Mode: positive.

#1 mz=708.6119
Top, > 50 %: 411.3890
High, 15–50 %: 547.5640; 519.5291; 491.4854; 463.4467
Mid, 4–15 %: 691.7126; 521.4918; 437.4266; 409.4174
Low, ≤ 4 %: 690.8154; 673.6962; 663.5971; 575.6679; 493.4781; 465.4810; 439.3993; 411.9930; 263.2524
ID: The ion is C43H82NO6+. This scan alone may not settle the call. Elutes at 24.7 min.

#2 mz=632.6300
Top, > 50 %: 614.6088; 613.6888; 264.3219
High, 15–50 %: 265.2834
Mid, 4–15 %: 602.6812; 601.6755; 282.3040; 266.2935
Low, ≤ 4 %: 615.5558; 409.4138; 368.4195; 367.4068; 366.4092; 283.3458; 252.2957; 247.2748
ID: Reads as inorganic or metal-containing ion. (p = 0.80). Elutes at 24.5 min.

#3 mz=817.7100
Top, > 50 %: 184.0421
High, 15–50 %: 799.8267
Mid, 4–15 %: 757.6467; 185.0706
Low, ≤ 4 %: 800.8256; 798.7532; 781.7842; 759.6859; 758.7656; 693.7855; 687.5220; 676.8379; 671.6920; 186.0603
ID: Best ion formula, uncertain: C47H98N2O6P+. This scan alone may not settle the call. Elutes at 24.7 min.

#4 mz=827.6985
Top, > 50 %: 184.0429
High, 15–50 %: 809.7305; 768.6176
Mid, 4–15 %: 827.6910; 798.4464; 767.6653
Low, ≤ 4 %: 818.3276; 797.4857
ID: A weak lead: SM 43:2;O2, C48H95N2O6P, [M+H]+. This scan alone may not settle the call. (p = 0.68). Elutes at 23.7 min.
Fragment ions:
m/z 767.6653 C47H92O5P+ (loss of CH4N2O)
m/z 827.6910 precursor

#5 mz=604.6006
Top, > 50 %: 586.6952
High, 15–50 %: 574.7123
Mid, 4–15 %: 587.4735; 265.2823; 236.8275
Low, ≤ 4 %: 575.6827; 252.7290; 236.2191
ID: The ion is C40H78NO2+. This scan alone may not settle the call. Some main peaks are unassigned, so the spectrum may be mixed. Elutes at 24.5 min.

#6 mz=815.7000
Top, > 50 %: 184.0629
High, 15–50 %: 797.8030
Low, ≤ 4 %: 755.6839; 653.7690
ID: Best ion formula, uncertain: C47H96N2O6P+. This scan alone may not settle the call. Elutes at 24.7 min.

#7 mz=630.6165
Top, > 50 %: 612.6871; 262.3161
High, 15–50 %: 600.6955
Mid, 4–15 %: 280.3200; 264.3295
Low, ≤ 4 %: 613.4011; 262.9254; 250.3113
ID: The ion is C42H80NO2+. This scan alone may not settle the call. Some main peaks are unassigned, so the spectrum may be mixed. Elutes at 24.7 min.

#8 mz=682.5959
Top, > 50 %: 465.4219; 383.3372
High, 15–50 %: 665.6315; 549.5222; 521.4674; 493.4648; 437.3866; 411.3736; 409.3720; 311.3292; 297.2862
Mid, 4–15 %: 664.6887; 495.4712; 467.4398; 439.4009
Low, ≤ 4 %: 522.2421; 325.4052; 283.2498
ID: Best ion formula, uncertain: C41H80NO6+. This scan alone may not settle the call. Elutes at 24.6 min.

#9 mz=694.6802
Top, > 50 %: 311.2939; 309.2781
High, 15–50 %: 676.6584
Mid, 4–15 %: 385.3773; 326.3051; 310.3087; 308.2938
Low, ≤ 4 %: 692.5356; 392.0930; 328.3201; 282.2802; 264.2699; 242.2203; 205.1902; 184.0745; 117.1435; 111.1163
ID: Candidate ion formulas, none certain: C43H88N3O3+ (score 0.69, explains 69%). Top candidate: [M+H]+ of C43H87N3O3. If C43H88N3O3+: main product ions: 385.3773 C23H49N2O2+, 326.3051 C20H40NO2+, 311.2939 C20H39O2+, 310.3087 C20H40NO+, 309.2781 C20H37O2+, 308.2938 C20H38NO+. Elutes at 25.0 min.

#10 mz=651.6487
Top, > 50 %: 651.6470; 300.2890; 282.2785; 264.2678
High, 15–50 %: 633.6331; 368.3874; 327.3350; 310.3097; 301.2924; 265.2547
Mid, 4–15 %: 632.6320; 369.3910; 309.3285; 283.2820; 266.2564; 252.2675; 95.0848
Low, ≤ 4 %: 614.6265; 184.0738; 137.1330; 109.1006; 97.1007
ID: Reads as inorganic or metal-containing ion. This scan alone may not settle the call. (p = 0.78). Elutes at 24.0 min.

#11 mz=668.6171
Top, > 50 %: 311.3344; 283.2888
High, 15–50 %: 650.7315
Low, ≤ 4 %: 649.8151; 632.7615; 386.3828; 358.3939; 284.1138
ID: The ion is C41H82NO5+. This scan alone may not settle the call. Elutes at 23.9 min.

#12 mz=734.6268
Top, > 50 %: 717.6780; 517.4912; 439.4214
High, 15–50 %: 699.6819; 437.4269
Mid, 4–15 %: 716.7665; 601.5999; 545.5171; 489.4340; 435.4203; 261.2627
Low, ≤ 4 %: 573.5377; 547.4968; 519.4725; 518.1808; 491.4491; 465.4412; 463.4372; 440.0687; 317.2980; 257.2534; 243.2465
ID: Best ion formula, uncertain: C45H84NO6+. This scan alone may not settle the call. Some main peaks are unassigned, so the spectrum may be mixed. Elutes at 24.9 min.

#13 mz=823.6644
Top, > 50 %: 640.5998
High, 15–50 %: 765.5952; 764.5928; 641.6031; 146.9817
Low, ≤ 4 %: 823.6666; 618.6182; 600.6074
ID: C46H93N2NaO6P+; most likely C46H93N2O6P as [M+Na]+. No structure assigned. Class: Sphingolipids. (p = 0.90). Elutes at 23.8 min.
Fragment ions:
m/z 146.9817 C2H5NaO4P+
m/z 764.5928 C43H84NNaO6P+ (loss of C3H9N)
m/z 823.6666 precursor

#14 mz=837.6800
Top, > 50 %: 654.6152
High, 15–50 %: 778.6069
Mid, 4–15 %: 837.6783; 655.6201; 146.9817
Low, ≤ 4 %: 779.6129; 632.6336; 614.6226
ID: Likely the lipid SM 42:1;O2 (C47H95N2O6P, [M+Na]+). (p = 0.82). Elutes at 24.1 min.
Fragment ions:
m/z 146.9817 C2H5NaO4P+
m/z 778.6069 C44H86NNaO6P+ (loss of C3H9N)
m/z 837.6783 precursor

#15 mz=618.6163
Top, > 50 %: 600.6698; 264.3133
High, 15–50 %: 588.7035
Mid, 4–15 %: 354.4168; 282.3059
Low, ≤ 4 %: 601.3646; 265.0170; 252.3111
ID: The ion is C41H80NO2+. This scan alone may not settle the call. Some main peaks are unassigned, so the spectrum may be mixed. Elutes at 25.0 min.

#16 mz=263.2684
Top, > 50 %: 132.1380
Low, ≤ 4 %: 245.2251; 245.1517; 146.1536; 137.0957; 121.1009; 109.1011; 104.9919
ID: Best ion formula, uncertain: C14H35N2O2+. (p = 0.74). Elutes at 25.0 min.
Fragment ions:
m/z 132.1380 C7H18NO+

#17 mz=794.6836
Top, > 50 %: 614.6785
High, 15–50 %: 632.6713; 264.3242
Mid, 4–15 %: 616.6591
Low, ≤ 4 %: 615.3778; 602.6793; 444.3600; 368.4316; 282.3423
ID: The ion is C48H92NO7+. This scan alone may not settle the call. Elutes at 24.5 min.

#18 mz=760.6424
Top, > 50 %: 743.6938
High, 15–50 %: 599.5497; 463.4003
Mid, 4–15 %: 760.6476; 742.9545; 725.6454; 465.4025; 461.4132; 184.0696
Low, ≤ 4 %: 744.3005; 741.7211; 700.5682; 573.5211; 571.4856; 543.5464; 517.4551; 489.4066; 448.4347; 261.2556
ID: The ion is C47H86NO6+. This scan alone may not settle the call. Some main peaks are unassigned, so the spectrum may be mixed. Elutes at 24.9 min.

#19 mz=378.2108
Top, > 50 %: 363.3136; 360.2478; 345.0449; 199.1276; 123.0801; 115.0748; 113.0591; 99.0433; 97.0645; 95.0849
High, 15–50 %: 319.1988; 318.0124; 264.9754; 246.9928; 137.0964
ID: Best ion formula, uncertain: C17H32NO8+. This scan alone may not settle the call. (p = 0.69). Elutes at 25.1 min.
Fragment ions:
m/z 95.0849 C7H11+
m/z 97.0645 C6H9O+
m/z 99.0433 C5H7O2+
m/z 113.0591 C6H9O2+
m/z 115.0748 C6H11O2+
m/z 123.0801 C8H11O+
m/z 137.0964 C9H13O+

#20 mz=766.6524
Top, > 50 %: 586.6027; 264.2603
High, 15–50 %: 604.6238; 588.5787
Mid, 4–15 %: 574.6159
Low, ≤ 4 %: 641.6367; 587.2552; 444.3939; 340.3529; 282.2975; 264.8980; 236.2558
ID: C46H88NO7+; most likely C46H89NO8 as [M+H-H2O]+. No structure assigned. This scan alone may not settle the call. (p = 0.92). Elutes at 23.6 min.

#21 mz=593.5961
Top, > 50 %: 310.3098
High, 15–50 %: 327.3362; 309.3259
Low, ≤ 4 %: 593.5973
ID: Likely CCCCCCCCCCCCCCCCCC(=O)NCCNC(=O)CCCCCCCCCCCCCCCCC or a close isomer (C38H76N2O2, [M+H]+). Class: Fatty Acyls. (p = 0.75). Elutes at 24.0 min.
Fragment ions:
m/z 309.3259 C20H41N2+
m/z 310.3098 C20H40NO+
m/z 327.3362 C20H43N2O+
m/z 593.5973 precursor
Possible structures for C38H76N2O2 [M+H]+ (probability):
CCCCCCCCCCCCCCCCCC(=O)NCCNC(=O)CCCCCCCCCCCCCCCCC: 0.75
none of these: 0.25

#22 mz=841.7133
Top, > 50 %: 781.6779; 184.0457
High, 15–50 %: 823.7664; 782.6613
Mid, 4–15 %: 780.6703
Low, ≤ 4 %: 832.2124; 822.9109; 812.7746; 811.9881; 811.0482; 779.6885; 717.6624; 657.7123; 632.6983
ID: Best ion formula, uncertain: C49H98N2O6P+. This scan alone may not settle the call. Elutes at 24.4 min.

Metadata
Mass spectrometer: LTQ Velos ETD
This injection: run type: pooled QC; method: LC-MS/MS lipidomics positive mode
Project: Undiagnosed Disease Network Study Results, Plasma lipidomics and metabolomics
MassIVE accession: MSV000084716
